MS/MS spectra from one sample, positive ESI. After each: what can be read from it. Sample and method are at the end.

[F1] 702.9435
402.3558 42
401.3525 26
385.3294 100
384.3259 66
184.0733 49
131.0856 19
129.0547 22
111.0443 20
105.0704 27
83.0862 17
Small ions: 131.0856 C10H11+, 129.0547 C6H9O3+, 111.0443 C6H7O2+, 105.0704 C8H9+, 83.0862 C6H11+. RT 5.3 min.

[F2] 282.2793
282.2788 100 C18H36NO+ (precursor)
247.2412 4
200.2009 85 C12H26NO+
135.1170 6 C10H15+
123.1167 4 C9H15+
111.0808 5 C7H11O+
97.1014 7 C7H13+
95.0856 6 C7H11+
83.0860 13 C6H11+
81.0705 6 C6H9+
Tentatively the lipid FA 18:1 amide (C18H35NO, [M+H]+). Confidence 0.50. RT 3.6 min.

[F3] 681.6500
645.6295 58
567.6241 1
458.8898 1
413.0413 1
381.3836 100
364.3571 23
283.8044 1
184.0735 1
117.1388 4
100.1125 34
Ion formula C42H85N2O4+; adduct and structure open. RT 4.5 min.

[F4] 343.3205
265.2527 58 C18H33O+
247.2420 100
163.1486 41 C12H19+
149.1324 56 C11H17+
135.1168 58 C10H15+
121.1014 47 C9H13+
97.1017 60 C7H13+
95.0861 45 C7H11+
83.0862 50 C6H11+
81.0706 46 C6H9+
Ion C21H43O3+, likely [M+H]+ of C21H42O3; structure open. Class: Fatty Acyls. Confidence 0.99. RT 4.7 min.

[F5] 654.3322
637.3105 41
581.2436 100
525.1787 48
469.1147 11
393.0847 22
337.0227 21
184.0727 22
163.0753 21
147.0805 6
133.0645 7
Best ion formula, uncertain: C33H54NO8P2+. RT 3.4 min.

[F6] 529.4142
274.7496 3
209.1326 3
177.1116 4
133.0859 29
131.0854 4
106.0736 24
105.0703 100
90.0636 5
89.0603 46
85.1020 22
Ion C26H58NO9+, likely [M+NH4]+ of C26H54O9; structure open. Class: Organooxygen compounds. The selected precursor is its M+1 isotope peak. Confidence 0.81. RT 6.2 min.

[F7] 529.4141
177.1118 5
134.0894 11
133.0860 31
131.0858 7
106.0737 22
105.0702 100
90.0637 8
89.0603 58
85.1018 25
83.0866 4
Ion C26H58NO9+, likely [M+NH4]+ of C26H54O9; structure open. Class: Organooxygen compounds. The selected precursor is its M+1 isotope peak. Confidence 0.81. RT 5.6 min.

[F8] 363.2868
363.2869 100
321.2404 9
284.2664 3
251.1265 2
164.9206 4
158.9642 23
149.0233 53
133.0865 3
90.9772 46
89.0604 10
Neutral losses: C3H6 to 321.2404. Small ions: 133.0865 C6H13O3+, 89.0604 C4H9O2+. Often a marker: 89.0604 (polyethylene glycol unit); isomers are possible. RT 5.2 min.

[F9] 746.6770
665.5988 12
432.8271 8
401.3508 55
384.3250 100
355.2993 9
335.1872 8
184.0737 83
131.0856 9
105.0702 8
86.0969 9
Small ions: 131.0856 C10H11+, 105.0702 C8H9+, 86.0969 C5H12N+. RT 5.3 min.

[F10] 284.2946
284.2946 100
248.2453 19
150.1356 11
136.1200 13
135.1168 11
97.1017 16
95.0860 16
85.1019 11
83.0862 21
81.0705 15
Ion formula C18H38NO+; adduct and structure open. RT 5.7 min.

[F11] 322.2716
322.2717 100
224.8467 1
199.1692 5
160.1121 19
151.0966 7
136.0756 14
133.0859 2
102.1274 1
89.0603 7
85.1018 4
Ion formula C18H37NNaO2+; adduct and structure open. This ion alone may not settle the call. RT 4.5 min.

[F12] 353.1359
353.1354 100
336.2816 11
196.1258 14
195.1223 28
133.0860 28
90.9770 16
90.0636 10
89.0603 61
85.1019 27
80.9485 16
Small ions: 133.0860 C6H13O3+, 89.0603 C4H9O2+, 85.1019 C6H13+. Often a marker: 133.0860 (polyethylene glycol unit), 89.0603 (polyethylene glycol unit); isomers are possible. RT 4.6 min.

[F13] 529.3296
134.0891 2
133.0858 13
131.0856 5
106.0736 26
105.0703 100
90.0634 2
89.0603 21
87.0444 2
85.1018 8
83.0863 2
Candidate ion formulas, none certain: C27H49N2O6S+, score 0.13. Small ions: 131.0856 C10H11+, 105.0703 C8H9+, 89.0603 C4H9O2+, 85.1018 C6H13+. Often a marker: 89.0603 (polyethylene glycol unit); isomers are possible. RT 6.0 min.

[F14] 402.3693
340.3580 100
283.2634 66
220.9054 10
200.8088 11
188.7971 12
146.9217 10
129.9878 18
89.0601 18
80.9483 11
Candidate ion formulas, none certain: C22H48N3O3+, score 0.39. Small ions: 89.0601 C4H9O2+. Often a marker: 89.0601 (polyethylene glycol unit); isomers are possible. RT 3.5 min.

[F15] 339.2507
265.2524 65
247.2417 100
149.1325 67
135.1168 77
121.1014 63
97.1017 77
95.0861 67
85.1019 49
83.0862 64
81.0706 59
Neutral losses: C2H2O3 to 265.2524. Small ions: 135.1168 C10H15+, 121.1014 C9H13+, 97.1017 C7H13+, 95.0861 C7H11+, 85.1019 C6H13+, 83.0862 C6H11+, 81.0706 C6H9+. RT 3.7 min.

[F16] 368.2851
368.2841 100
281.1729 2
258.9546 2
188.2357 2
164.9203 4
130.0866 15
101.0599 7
Small ions: 130.0866 C6H12NO2+, 101.0599 C5H9O2+. RT 6.4 min.

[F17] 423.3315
313.2882 6
177.1102 7
133.0858 57 C6H13O3+
107.1001 7
107.0854 9 C8H11+
90.9772 14
89.0603 100 C4H9O2+
85.1017 26 C6H13+
80.9485 31
80.0547 8
[M+H]+ of C22H46O7; a weak lead is CCCCCCCCCCOCCOCCOCCOCCOCCOCCO or something close to it. Class: Organooxygen compounds. Confidence 0.52. RT 4.0 min.
Structure candidates for C22H46O7 [M+H]+, most likely first: CCCCCCCCCCOCCOCCOCCOCCOCCOCCO, p=0.37; something else, p=0.63

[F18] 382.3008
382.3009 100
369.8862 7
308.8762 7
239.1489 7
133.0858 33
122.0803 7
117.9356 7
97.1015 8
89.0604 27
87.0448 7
Small ions: 97.1015 C7H13+, 89.0604 C4H9O2+, 87.0448 C4H7O2+. Often a marker: 89.0604 (polyethylene glycol unit); isomers are possible. RT 6.2 min.

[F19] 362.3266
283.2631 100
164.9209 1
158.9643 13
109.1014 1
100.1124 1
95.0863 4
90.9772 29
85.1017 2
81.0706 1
Best ion formula, uncertain: C20H44NO4+. RT 6.3 min.

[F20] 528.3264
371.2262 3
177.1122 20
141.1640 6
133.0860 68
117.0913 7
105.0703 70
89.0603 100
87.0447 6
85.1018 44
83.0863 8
Small ions: 141.1640 C10H21+, 117.0913 C6H13O2+, 105.0703 C8H9+, 89.0603 C4H9O2+, 87.0447 C4H7O2+, 85.1018 C6H13+, 83.0863 C6H11+. Often a marker: 89.0603 (polyethylene glycol unit); isomers are possible. RT 5.2 min.

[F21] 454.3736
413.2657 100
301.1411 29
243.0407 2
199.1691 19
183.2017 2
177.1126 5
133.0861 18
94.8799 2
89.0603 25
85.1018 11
Small ions: 133.0861 C6H13O3+, 89.0603 C4H9O2+, 85.1018 C6H13+. Often a marker: 133.0861 (polyethylene glycol unit), 89.0603 (polyethylene glycol unit); isomers are possible. RT 5.8 min.

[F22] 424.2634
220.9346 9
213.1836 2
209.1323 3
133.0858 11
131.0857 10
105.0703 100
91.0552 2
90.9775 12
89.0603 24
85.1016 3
Small ions: 131.0857 C10H11+, 105.0703 C8H9+, 89.0603 C4H9O2+. Often a marker: 89.0603 (polyethylene glycol unit); isomers are possible. RT 3.9 min.

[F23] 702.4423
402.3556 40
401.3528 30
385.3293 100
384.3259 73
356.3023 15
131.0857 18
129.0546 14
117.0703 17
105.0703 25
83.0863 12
Small ions: 131.0857 C10H11+, 117.0703 C9H9+, 105.0703 C8H9+, 83.0863 C6H11+. RT 5.3 min.

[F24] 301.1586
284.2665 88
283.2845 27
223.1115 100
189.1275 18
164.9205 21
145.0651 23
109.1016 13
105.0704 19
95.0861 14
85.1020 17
Neutral losses: C6H6 to 223.1115. Small ions: 109.1016 C8H13+, 105.0704 C8H9+, 95.0861 C7H11+, 85.1020 C6H13+. RT 3.3 min.

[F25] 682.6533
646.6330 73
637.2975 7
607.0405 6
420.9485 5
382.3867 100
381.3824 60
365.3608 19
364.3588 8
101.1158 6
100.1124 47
Ion formula C42H85N2O4+; adduct and structure open. The selected precursor is its M+1 isotope peak. RT 3.9 min.

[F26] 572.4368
221.1378 3
177.1118 15
141.1640 3
133.0860 65 C6H13O3+
117.0914 4
99.1171 4
89.0603 100 C4H9O2+
87.0445 4
85.1018 47 C6H13+
83.0864 3
[M+NH4]+ of C28H58O10; a weak lead is CCCCCCCCCCOCCOCCOCCOCCOCCOCCOCCOCCOCCO or something close to it. Class: Organooxygen compounds. Confidence 0.52. RT 5.7 min.
Structure candidates for C28H58O10 [M+NH4]+, most likely first: CCCCCCCCCCOCCOCCOCCOCCOCCOCCOCCOCCOCCO, p=0.32; CC(C)CCCCCCCOCCOCCOCCOCCOCCOCCOCCOCCOCCO, p=0.04; something else, p=0.64

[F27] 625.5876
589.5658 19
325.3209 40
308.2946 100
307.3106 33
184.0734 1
Ion formula C38H77N2O4+; adduct and structure open. RT 2.8 min.

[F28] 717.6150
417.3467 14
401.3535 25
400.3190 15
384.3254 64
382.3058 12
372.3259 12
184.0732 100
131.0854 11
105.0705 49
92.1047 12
Small ions: 105.0705 C8H9+. RT 6.4 min.

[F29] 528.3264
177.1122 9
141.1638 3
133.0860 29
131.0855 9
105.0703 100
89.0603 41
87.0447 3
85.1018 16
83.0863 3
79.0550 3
Small ions: 105.0703 C8H9+, 89.0603 C4H9O2+, 85.1018 C6H13+. Often a marker: 89.0603 (polyethylene glycol unit); isomers are possible. RT 5.8 min.

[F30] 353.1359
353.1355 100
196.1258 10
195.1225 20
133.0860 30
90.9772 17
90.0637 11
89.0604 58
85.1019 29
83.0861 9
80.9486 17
Small ions: 133.0860 C6H13O3+, 89.0604 C4H9O2+, 85.1019 C6H13+, 83.0861 C6H11+. Often a marker: 133.0860 (polyethylene glycol unit), 89.0604 (polyethylene glycol unit); isomers are possible. RT 6.2 min.

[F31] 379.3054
298.8519 3
255.9509 3
177.1122 15 C8H17O4+
151.0965 3
133.0859 55 C6H13O3+
107.9679 3
89.0604 100 C4H9O2+
85.1018 36 C6H13+
83.0863 5 C6H11+
80.0552 3
[M+H]+ of C20H42O6; a weak lead is 2-[2-[2-[2-(2-decoxyethoxy)ethoxy]ethoxy]ethoxy]ethanol, CCCCCCCCCCOCCOCCOCCOCCOCCO or something close to it. Class: Organooxygen compounds. Confidence 0.51. RT 4.2 min.
Structure candidates for C20H42O6 [M+H]+, most likely first: 2-[2-[2-[2-(2-decoxyethoxy)ethoxy]ethoxy]ethoxy]ethanol, CCCCCCCCCCOCCOCCOCCOCCOCCO, p=0.37; CCCCCCC(C)CCOCCOCCOCCOCCOCCO, p=0.06; something else, p=0.57

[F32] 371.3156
309.2786 100
195.0361 22
147.0651 19 C6H11O4+
129.0547 23 C6H9O3+
121.1014 16 C9H13+
101.0601 14 C5H9O2+
97.1017 11 C7H13+
95.0862 13 C7H11+
83.0863 10 C6H11+
81.0706 13 C6H9+
Ion formula C22H43O4+; adduct and structure open. Class: Fatty Acyls. Confidence 1.00. RT 6.4 min.

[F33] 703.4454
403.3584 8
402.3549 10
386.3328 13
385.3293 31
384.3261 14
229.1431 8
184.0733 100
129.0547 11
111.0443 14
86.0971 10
Small ions: 129.0547 C6H9O3+, 111.0443 C6H7O2+, 86.0971 C5H12N+. RT 5.3 min.

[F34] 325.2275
265.2524 70
247.2418 100
149.1324 63 C11H17+
135.1168 69 C10H15+
121.1013 56 C9H13+
97.1017 64 C7H13+
95.0860 54 C7H11+
85.1018 49 C6H13+
83.0862 66 C6H11+
81.0705 50 C6H9+
Ion formula C21H29N2O+; adduct and structure open. Confidence 0.93. RT 5.0 min.

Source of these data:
Organism or sample type: Homo sapiens
Acquired on: Exactive (Thermo Scientific)
This injection: extract: chloroform/methanol; strain: HepG2; material: hepatoma cells; treatment: palmitate
Study: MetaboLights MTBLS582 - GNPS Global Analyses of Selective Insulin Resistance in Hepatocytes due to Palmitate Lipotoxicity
Tags: Homo sapiens
